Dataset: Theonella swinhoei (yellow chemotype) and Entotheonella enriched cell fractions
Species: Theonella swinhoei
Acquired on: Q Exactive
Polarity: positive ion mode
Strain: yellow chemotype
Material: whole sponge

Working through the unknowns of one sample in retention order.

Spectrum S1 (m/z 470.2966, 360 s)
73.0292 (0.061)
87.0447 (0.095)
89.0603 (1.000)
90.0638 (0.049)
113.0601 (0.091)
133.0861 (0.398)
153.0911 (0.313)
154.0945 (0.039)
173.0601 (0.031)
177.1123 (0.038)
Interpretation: Low-mass fragments fit 113.0601 C6H9O2+, 89.0603 C4H9O2+, 87.0447 C4H7O2+, 73.0292 C3H5O2+. Possible markers: 89.0603 (polyethylene glycol unit). No confident formula. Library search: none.

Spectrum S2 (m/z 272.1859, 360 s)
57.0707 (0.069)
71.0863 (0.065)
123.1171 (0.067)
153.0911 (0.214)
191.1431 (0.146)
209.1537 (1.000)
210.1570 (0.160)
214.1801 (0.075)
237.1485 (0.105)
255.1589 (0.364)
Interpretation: Low-mass fragments fit 123.1171 C9H15+, 71.0863 C5H11+. No confident formula. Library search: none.

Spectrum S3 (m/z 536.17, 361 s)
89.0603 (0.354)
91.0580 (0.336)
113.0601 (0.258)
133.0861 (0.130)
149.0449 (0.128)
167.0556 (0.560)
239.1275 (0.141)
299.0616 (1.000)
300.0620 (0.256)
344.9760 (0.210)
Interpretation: Reads as siloxane background ion.

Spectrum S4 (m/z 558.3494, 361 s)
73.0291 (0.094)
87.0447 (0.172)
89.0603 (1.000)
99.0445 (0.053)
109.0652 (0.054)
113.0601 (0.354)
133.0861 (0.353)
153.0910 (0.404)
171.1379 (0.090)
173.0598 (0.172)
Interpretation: Low-mass fragments fit 113.0601 C6H9O2+, 109.0652 C7H9O+, 99.0445 C5H7O2+, 89.0603 C4H9O2+, 87.0447 C4H7O2+, 73.0291 C3H5O2+. Possible markers: 89.0603 (polyethylene glycol unit). No confident formula. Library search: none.

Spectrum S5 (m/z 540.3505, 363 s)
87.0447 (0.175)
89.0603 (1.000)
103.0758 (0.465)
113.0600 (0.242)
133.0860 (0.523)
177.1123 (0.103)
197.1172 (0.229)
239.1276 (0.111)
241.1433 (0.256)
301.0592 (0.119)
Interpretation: Low-mass fragments fit 113.0600 C6H9O2+, 103.0758 C5H11O2+, 89.0603 C4H9O2+, 87.0447 C4H7O2+. Possible markers: 89.0603 (polyethylene glycol unit). No confident formula. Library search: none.

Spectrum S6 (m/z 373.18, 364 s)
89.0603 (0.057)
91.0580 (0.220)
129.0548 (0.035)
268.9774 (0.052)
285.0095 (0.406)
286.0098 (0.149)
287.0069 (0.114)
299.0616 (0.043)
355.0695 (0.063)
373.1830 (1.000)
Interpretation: Low-mass fragments fit 129.0548 C6H9O3+, 89.0603 C4H9O2+. No confident formula. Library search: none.

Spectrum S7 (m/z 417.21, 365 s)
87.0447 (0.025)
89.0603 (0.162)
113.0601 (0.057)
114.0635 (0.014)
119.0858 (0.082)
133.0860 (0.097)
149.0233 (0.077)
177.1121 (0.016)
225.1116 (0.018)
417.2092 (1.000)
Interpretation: Low-mass fragments fit 119.0858 C9H11+, 113.0601 C6H9O2+, 89.0603 C4H9O2+, 87.0447 C4H7O2+. Possible markers: 89.0603 (polyethylene glycol unit). No confident formula. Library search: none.

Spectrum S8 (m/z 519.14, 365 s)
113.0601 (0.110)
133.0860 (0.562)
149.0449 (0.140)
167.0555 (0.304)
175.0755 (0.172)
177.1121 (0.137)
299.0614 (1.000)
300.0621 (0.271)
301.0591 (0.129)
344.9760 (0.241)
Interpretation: Reads as siloxane background ion.

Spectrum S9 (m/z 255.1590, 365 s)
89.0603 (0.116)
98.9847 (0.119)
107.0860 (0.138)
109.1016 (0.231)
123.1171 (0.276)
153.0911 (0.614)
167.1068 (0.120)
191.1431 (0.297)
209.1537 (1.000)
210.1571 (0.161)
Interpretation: Low-mass fragments fit 123.1171 C9H15+, 109.1016 C8H13+, 107.0860 C8H11+, 89.0603 C4H9O2+. No confident formula. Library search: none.

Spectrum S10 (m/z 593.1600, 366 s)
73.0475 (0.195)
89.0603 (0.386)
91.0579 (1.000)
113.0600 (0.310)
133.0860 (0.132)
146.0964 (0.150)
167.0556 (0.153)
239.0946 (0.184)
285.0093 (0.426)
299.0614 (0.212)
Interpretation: Low-mass fragments fit 113.0600 C6H9O2+, 89.0603 C4H9O2+. Possible markers: 89.0603 (polyethylene glycol unit). No confident formula. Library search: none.

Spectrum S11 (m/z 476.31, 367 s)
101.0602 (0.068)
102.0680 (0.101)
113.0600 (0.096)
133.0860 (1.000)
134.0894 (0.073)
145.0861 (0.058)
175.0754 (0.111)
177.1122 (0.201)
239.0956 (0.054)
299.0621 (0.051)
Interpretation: Low-mass fragments fit 113.0600 C6H9O2+, 101.0602 C5H9O2+. No confident formula. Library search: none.

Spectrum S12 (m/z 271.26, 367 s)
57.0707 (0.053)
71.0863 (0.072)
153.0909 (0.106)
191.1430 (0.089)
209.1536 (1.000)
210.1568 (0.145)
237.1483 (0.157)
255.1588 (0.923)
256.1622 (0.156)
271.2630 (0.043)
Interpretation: Low-mass fragments fit 71.0863 C5H11+, 57.0707 C4H9+. No confident formula. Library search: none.

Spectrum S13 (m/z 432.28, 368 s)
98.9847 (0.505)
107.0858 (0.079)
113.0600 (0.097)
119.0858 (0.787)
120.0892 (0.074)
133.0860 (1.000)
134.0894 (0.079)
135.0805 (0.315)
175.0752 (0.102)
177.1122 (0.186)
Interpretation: Low-mass fragments fit 119.0858 C9H11+, 113.0600 C6H9O2+, 107.0858 C8H11+. No confident formula. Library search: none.

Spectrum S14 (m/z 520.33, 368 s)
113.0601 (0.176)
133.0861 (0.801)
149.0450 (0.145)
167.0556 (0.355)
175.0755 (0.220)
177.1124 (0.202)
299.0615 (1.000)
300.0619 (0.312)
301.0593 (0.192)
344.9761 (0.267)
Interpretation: Reads as siloxane background ion.

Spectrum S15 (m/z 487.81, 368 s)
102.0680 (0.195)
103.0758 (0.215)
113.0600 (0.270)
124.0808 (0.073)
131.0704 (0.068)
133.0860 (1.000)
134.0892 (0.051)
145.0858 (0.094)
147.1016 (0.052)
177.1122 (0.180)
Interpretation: Low-mass fragments fit 113.0600 C6H9O2+, 103.0758 C5H11O2+. No confident formula. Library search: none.

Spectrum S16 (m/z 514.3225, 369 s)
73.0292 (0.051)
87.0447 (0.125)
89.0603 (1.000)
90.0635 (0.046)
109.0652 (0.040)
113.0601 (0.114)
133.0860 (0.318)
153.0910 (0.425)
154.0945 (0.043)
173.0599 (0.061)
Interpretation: Low-mass fragments fit 113.0601 C6H9O2+, 89.0603 C4H9O2+, 87.0447 C4H7O2+, 73.0292 C3H5O2+. Possible markers: 89.0603 (polyethylene glycol unit). No confident formula. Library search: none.

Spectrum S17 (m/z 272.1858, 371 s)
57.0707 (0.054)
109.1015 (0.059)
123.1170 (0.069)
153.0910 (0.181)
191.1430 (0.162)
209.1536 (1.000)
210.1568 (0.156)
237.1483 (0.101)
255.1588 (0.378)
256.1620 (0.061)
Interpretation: Low-mass fragments fit 123.1170 C9H15+, 109.1015 C8H13+, 57.0707 C4H9+. No confident formula. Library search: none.

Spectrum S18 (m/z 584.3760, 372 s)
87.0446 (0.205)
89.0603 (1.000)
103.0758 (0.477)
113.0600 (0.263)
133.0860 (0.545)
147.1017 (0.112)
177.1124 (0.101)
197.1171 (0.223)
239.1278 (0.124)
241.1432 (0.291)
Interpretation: Low-mass fragments fit 113.0600 C6H9O2+, 103.0758 C5H11O2+, 89.0603 C4H9O2+, 87.0446 C4H7O2+. Possible markers: 89.0603 (polyethylene glycol unit). No confident formula. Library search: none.

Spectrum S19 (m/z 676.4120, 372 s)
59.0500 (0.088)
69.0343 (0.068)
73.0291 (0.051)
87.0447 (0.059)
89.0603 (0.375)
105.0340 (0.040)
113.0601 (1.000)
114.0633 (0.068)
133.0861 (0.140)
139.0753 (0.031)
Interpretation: Low-mass fragments fit 113.0601 C6H9O2+, 89.0603 C4H9O2+, 87.0447 C4H7O2+, 73.0291 C3H5O2+, 69.0343 C4H5O+, 59.0500 C3H7O+. Possible markers: 89.0603 (polyethylene glycol unit). No confident formula. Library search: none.

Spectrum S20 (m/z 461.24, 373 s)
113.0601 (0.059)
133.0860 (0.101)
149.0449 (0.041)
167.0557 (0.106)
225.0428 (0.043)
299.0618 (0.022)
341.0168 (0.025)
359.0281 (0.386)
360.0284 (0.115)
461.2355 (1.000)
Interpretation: Reads as siloxane background ion.

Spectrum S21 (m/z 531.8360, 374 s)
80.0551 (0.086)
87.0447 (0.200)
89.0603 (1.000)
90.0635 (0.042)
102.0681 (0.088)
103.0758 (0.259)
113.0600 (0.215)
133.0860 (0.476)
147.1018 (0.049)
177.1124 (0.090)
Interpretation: Low-mass fragments fit 113.0600 C6H9O2+, 103.0758 C5H11O2+, 89.0603 C4H9O2+, 87.0447 C4H7O2+. Possible markers: 89.0603 (polyethylene glycol unit). No confident formula. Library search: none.

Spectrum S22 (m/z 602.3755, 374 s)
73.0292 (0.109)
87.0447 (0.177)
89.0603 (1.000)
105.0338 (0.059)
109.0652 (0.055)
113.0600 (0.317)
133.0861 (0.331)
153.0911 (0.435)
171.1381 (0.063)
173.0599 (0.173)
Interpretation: Low-mass fragments fit 113.0600 C6H9O2+, 109.0652 C7H9O+, 89.0603 C4H9O2+, 87.0447 C4H7O2+, 73.0292 C3H5O2+. Possible markers: 89.0603 (polyethylene glycol unit). No confident formula. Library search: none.

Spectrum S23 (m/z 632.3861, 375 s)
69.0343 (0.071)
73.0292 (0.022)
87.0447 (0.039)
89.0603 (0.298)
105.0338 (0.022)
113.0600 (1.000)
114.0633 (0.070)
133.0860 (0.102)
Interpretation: Low-mass fragments fit 113.0600 C6H9O2+, 89.0603 C4H9O2+, 69.0343 C4H5O+. Possible markers: 89.0603 (polyethylene glycol unit). No confident formula. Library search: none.

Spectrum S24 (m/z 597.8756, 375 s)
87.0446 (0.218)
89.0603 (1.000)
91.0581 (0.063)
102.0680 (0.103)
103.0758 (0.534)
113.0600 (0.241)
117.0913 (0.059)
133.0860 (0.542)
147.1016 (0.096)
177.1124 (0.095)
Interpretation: Low-mass fragments fit 117.0913 C6H13O2+, 113.0600 C6H9O2+, 103.0758 C5H11O2+, 89.0603 C4H9O2+, 87.0446 C4H7O2+. Possible markers: 89.0603 (polyethylene glycol unit). No confident formula. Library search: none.

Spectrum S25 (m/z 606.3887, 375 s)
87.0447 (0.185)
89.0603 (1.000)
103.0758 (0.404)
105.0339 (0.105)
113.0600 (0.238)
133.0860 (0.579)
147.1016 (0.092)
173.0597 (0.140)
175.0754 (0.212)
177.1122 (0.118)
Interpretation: Low-mass fragments fit 113.0600 C6H9O2+, 103.0758 C5H11O2+, 89.0603 C4H9O2+, 87.0447 C4H7O2+. Possible markers: 89.0603 (polyethylene glycol unit). No confident formula. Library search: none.

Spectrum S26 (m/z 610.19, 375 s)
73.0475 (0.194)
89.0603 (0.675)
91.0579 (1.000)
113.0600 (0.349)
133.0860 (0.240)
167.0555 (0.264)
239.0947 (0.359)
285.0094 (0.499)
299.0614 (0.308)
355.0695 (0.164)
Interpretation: Low-mass fragments fit 113.0600 C6H9O2+, 89.0603 C4H9O2+. Possible markers: 89.0603 (polyethylene glycol unit). No confident formula. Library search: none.

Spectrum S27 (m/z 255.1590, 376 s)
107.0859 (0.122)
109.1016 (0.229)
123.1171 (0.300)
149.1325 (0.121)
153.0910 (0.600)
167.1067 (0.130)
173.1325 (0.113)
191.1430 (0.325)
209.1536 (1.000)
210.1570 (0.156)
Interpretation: Low-mass fragments fit 123.1171 C9H15+, 109.1016 C8H13+, 107.0859 C8H11+. No confident formula. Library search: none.

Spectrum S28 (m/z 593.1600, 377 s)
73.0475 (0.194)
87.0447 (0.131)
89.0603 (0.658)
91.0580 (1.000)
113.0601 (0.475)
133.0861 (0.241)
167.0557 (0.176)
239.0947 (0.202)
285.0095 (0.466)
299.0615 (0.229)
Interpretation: Low-mass fragments fit 113.0601 C6H9O2+, 89.0603 C4H9O2+, 87.0447 C4H7O2+. Possible markers: 89.0603 (polyethylene glycol unit). No confident formula. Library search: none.

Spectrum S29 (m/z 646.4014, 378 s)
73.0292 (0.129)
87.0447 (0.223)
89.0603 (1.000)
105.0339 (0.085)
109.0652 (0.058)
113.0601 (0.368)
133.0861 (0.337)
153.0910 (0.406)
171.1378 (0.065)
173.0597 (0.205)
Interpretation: Low-mass fragments fit 113.0601 C6H9O2+, 109.0652 C7H9O+, 89.0603 C4H9O2+, 87.0447 C4H7O2+, 73.0292 C3H5O2+. Possible markers: 89.0603 (polyethylene glycol unit). No confident formula. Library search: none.

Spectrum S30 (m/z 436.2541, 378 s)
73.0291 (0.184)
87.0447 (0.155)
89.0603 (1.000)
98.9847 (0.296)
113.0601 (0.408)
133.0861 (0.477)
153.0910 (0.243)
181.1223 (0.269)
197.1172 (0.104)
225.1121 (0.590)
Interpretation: Low-mass fragments fit 113.0601 C6H9O2+, 89.0603 C4H9O2+, 87.0447 C4H7O2+, 73.0291 C3H5O2+. Possible markers: 89.0603 (polyethylene glycol unit). No confident formula. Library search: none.

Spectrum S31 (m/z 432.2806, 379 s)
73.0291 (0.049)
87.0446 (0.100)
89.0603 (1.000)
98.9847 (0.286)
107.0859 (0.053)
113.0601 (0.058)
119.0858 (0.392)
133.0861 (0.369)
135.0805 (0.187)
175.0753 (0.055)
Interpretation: Low-mass fragments fit 119.0858 C9H11+, 113.0601 C6H9O2+, 107.0859 C8H11+, 89.0603 C4H9O2+, 87.0446 C4H7O2+. Possible markers: 89.0603 (polyethylene glycol unit). No confident formula. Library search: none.

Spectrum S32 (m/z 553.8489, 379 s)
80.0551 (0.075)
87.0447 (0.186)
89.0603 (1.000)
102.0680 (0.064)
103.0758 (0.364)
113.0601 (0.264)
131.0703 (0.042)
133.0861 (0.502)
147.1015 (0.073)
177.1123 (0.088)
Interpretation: Low-mass fragments fit 113.0601 C6H9O2+, 103.0758 C5H11O2+, 89.0603 C4H9O2+, 87.0447 C4H7O2+. Possible markers: 89.0603 (polyethylene glycol unit). No confident formula. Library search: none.

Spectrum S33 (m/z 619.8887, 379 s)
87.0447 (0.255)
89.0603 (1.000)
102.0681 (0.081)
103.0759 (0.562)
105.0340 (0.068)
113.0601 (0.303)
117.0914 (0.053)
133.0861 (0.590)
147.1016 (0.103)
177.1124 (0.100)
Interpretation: Low-mass fragments fit 117.0914 C6H13O2+, 113.0601 C6H9O2+, 103.0759 C5H11O2+, 89.0603 C4H9O2+, 87.0447 C4H7O2+. Possible markers: 89.0603 (polyethylene glycol unit). No confident formula. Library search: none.

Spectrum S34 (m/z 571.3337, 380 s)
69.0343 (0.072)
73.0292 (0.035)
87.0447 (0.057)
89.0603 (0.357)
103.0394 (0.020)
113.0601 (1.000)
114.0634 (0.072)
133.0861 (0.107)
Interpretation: Low-mass fragments fit 113.0601 C6H9O2+, 89.0603 C4H9O2+, 87.0447 C4H7O2+, 69.0343 C4H5O+. Possible markers: 89.0603 (polyethylene glycol unit). No confident formula. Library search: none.
